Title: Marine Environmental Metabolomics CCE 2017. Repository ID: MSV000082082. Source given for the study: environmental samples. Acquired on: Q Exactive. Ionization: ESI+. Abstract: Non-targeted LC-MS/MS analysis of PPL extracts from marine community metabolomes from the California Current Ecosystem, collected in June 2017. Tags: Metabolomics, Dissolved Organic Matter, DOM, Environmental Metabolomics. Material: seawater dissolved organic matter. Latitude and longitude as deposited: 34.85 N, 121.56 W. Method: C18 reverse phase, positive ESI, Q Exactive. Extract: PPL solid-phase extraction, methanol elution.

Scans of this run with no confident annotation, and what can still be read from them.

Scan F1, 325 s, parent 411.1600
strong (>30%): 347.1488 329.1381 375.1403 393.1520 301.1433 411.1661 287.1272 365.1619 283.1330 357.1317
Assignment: Likely metal adduct ion. Confidence 0.66.

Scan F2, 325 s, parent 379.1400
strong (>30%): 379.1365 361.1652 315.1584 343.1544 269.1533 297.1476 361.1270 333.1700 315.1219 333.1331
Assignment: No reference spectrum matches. Formula: undetermined.

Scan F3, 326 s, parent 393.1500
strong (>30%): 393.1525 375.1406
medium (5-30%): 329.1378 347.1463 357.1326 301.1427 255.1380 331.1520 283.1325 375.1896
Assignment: Reads as calcium adduct ion (CaC15H31NO6S+). Confidence 0.52.

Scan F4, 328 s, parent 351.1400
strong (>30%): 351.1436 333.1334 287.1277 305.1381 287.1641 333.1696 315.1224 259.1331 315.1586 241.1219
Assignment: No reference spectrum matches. Formula: undetermined.

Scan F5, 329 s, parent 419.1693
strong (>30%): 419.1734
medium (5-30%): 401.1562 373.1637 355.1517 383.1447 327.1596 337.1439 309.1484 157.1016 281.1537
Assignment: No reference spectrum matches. Formula: undetermined. Mass differences fit CH2O2 to 373.1637.

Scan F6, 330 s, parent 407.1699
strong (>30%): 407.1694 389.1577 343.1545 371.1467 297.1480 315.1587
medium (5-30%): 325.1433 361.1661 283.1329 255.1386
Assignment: C21H27O8+; most likely C21H26O8 as [M+H]+. No structure assigned. Confidence 0.84.
Peak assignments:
407.1694 = C21H27O8+ precursor
361.1661 = C20H25O6+ (CH2O2 lost)
343.1545 = C20H23O5+ (CH2O2 + H2O lost)
325.1433 = C20H21O4+ (CH6O4 lost)
315.1587 = C19H23O4+ (C2H4O4 lost)
297.1480 = C19H21O3+
283.1329 = C18H19O3+
255.1386 = C17H19O2+

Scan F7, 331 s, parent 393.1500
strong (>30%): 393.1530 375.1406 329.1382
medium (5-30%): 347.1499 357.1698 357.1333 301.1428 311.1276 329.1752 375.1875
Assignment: Reads as calcium adduct ion (CaC15H31NO6S+). Confidence 0.52.

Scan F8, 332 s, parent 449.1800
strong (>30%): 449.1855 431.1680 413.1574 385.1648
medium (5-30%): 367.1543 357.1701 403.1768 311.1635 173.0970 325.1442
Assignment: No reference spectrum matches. Formula: undetermined. Mass differences fit CH2O2 + H2O to 385.1648.

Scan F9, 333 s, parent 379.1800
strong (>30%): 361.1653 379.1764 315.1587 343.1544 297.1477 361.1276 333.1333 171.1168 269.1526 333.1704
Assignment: Reads as calcium adduct ion (CaC16H34NO4Cl+). Confidence 0.55.

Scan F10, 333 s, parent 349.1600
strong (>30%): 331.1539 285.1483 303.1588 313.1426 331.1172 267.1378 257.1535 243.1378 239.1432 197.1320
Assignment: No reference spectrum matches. Formula: undetermined.

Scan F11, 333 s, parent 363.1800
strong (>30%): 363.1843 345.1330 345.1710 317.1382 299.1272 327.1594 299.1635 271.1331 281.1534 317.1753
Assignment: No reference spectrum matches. Formula: undetermined. Mass differences fit 2 H2O to 327.1594, CH2O2 to 317.1753, C2H6O to 317.1382, CH2O2 + H2O to 299.1635.

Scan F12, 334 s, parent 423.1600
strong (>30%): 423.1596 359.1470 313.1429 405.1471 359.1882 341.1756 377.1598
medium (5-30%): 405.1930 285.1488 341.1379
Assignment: Reads as calcium adduct ion (CaC16H33NO7S+). Confidence 0.59.

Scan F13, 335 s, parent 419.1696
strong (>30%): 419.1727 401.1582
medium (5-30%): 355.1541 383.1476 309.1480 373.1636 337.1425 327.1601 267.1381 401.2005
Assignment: Tentative composition C22H27O8+. This scan alone may not settle the call. Confidence 0.85.
Peak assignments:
419.1727 = C22H27O8+ precursor
373.1636 = C21H25O6+ (CH2O2 lost)
355.1541 = C21H23O5+ (CH2O2 + H2O lost)
337.1425 = C21H21O4+ (CH6O4 lost)
327.1601 = C20H23O4+ (C2H4O4 lost)
309.1480 = C20H21O3+
267.1381 = C18H19O2+

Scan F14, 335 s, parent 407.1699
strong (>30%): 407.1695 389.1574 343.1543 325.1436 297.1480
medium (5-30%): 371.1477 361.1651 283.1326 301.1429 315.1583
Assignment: C21H27O8+; most likely C21H26O8 as [M+H]+. No structure assigned. Confidence 0.83.
Peak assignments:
407.1695 = C21H27O8+ precursor
361.1651 = C20H25O6+ (CH2O2 lost)
343.1543 = C20H23O5+ (CH2O2 + H2O lost)
325.1436 = C20H21O4+ (CH6O4 lost)
315.1583 = C19H23O4+ (C2H4O4 lost)
301.1429 = C18H21O4+
297.1480 = C19H21O3+
283.1326 = C18H19O3+

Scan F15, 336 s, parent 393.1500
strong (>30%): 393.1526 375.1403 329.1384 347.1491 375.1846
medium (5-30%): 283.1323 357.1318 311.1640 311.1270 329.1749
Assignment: Reads as calcium adduct ion (CaC15H31NO6S+). Confidence 0.52.
